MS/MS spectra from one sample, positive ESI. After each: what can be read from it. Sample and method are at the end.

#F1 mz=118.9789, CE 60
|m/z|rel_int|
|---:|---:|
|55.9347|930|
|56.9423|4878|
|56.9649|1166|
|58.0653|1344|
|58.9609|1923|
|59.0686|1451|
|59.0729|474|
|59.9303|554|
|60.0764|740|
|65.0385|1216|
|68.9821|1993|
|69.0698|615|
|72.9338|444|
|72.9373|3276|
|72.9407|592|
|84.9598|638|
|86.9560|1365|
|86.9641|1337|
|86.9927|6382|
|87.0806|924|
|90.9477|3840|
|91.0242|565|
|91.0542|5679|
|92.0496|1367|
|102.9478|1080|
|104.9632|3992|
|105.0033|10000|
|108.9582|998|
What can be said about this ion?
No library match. No confident formula. Neutral losses: C2H4 to 90.9477, C2H6O to 72.9373. Eluted at 6.9 min.

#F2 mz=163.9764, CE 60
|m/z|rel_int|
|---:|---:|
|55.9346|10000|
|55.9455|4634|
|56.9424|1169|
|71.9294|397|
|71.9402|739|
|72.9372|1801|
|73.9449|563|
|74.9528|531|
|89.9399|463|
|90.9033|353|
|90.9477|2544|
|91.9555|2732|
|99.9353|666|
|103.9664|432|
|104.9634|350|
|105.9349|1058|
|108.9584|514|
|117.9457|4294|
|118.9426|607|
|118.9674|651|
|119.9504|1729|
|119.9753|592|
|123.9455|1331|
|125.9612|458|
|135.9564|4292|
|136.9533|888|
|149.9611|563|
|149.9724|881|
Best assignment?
Likely inorganic or metal-containing ion. Eluted at 6.9 min.

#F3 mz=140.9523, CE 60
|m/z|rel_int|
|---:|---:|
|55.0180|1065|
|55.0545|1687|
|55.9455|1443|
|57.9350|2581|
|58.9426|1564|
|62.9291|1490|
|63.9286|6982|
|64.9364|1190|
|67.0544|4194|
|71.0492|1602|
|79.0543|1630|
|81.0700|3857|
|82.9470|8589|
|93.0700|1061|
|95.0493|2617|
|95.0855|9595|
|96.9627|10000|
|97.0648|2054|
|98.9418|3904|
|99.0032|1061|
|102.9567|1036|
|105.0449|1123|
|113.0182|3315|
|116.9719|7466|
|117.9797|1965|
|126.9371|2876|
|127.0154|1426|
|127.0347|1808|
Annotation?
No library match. No confident formula. Neutral losses: C2H2O to 98.9418, CO2 to 96.9627. Eluted at 6.9 min.

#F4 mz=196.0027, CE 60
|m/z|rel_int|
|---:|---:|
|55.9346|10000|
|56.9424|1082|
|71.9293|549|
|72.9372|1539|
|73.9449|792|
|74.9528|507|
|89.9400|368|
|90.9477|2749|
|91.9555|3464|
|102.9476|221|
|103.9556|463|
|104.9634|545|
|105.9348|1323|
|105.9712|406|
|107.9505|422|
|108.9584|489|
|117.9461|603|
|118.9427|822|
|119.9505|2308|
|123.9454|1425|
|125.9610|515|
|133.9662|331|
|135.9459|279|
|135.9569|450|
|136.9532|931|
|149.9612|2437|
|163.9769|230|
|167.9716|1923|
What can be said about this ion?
Likely inorganic or metal-containing ion. Eluted at 6.9 min.

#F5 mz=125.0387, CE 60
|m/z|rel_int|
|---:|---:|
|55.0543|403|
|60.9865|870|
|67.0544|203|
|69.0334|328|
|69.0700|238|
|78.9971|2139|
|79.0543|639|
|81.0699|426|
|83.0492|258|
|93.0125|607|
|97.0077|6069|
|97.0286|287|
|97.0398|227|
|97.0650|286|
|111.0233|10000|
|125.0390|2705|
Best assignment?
Reads as aluminium adduct ion (AlC2H10O4+). Eluted at 6.9 min.

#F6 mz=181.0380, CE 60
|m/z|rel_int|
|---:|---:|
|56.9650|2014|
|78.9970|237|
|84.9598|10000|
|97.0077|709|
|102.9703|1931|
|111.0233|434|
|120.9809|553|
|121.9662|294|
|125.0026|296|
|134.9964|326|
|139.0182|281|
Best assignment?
Likely inorganic or metal-containing ion. The spectrum may be mixed. Eluted at 6.9 min.

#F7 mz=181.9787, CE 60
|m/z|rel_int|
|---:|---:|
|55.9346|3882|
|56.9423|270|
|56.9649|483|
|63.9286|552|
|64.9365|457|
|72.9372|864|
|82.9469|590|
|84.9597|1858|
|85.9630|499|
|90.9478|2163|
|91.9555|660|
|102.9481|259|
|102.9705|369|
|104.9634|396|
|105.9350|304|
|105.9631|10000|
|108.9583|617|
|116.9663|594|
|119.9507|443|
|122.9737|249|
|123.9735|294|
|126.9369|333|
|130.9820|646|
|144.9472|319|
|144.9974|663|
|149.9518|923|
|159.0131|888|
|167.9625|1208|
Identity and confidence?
Likely inorganic or metal-containing ion. Eluted at 6.9 min.

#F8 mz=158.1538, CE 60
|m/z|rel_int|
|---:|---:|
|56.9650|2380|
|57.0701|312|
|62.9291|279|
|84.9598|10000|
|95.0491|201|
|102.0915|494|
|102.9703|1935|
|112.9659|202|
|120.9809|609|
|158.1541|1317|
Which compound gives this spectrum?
Tentative composition C9H20NO+. The call may need more than this one scan. Much of the strong signal is not assigned to this ion. The spectrum may be mixed. Eluted at 6.9 min.

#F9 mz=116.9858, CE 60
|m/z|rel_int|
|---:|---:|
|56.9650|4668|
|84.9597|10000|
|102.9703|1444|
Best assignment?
Likely inorganic or metal-containing ion. Eluted at 6.9 min.

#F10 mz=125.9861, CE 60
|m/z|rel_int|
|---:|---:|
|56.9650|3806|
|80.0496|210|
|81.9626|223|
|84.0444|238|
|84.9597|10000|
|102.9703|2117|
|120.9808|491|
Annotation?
Reads as calcium adduct ion (CaC3H4NO2+). Eluted at 6.9 min.

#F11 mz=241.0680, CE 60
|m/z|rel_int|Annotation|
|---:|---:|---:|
|55.0543|6538|C4H7+ loss of C5H7NaO6|
|57.0701|6221|C4H9+ loss of C5H5NaO6|
|67.0542|9927|C5H7+ loss of C4H7NaO6|
|69.0698|6982|C5H9+ loss of C4H5NaO6|
|79.0543|8022|C6H7+ loss of C3H7NaO6|
|81.0699|10000|C6H9+ loss of C3H5NaO6|
|83.0857|3511|C6H11+ loss of C3H3NaO6|
|84.9598|2786||
|85.0646|3511|C5H9O+ loss of C4H5NaO5|
|91.0543|8174|C7H7+ loss of C2H7NaO6|
|93.0702|6172|C7H9+ loss of C2H5NaO6|
|95.0492|3010|C6H7O+ loss of C3H7NaO5|
|95.0858|6001|C7H11+ loss of C2H3NaO6|
|97.0648|2803|C6H9O+ loss of C3H5NaO5|
|97.1011|2905||
|100.0757|3000||
|107.0856|4773||
|109.1013|5581||
|117.0702|3882||
|121.1018|5806||
|123.0462|2810||
|141.0695|3196||
|159.0661|3723|C7H11O4+ loss of C2H3NaO2|
|163.0854|3047||
|164.1643|3103||
|165.0701|7061||
|174.9574|4387||
|181.0481|5493|C7H10NaO4+ loss of C2H4O2|
Identity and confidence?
Tentatively triacetin, CC(=O)OCC(COC(C)=O)OC(C)=O (C9H14O6, [M+Na]+). This scan alone may not settle the call. Eluted at 6.9 min.
Ranked candidates for C9H14O6 [M+Na]+: triacetin, CC(=O)OCC(COC(C)=O)OC(C)=O, p=0.67 | other, p=0.33

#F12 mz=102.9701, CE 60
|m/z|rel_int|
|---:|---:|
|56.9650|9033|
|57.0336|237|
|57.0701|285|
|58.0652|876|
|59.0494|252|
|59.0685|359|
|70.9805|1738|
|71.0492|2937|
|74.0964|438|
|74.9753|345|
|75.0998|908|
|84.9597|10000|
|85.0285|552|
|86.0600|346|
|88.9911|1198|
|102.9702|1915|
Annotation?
Reads as calcium adduct ion (CaCH3O3+). The spectrum may be mixed. Eluted at 6.9 min.

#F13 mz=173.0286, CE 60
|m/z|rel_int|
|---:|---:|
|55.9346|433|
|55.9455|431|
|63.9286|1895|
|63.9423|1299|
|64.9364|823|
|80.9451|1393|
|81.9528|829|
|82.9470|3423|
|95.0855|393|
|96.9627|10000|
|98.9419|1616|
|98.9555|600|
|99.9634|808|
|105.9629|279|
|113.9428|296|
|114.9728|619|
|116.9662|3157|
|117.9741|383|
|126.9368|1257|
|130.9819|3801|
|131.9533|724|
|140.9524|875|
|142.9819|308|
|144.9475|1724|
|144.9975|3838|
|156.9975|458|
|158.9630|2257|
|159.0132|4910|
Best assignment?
Likely inorganic or metal-containing ion. The spectrum may be mixed. Eluted at 6.9 min.

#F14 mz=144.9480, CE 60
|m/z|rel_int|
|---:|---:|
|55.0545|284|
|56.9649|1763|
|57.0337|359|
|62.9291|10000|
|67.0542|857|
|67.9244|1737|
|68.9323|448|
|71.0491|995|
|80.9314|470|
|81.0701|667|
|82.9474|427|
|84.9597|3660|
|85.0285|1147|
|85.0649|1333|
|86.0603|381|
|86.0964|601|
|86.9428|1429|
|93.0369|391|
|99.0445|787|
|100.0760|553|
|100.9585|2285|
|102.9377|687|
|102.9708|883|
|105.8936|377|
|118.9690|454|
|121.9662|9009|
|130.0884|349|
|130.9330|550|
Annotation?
Likely inorganic or metal-containing ion. Eluted at 6.9 min.

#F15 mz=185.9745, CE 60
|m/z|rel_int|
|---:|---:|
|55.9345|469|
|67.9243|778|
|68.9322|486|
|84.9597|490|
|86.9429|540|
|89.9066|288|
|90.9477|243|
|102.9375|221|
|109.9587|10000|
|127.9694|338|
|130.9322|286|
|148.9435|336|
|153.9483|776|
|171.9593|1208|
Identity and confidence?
Likely inorganic or metal-containing ion. Eluted at 6.9 min.

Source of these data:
Instrument: Thermo Q Exactive Orbitrap
Run type: standard
Material: cytokinin standard mix
Method: positive mode, data-dependent top5 MS2
This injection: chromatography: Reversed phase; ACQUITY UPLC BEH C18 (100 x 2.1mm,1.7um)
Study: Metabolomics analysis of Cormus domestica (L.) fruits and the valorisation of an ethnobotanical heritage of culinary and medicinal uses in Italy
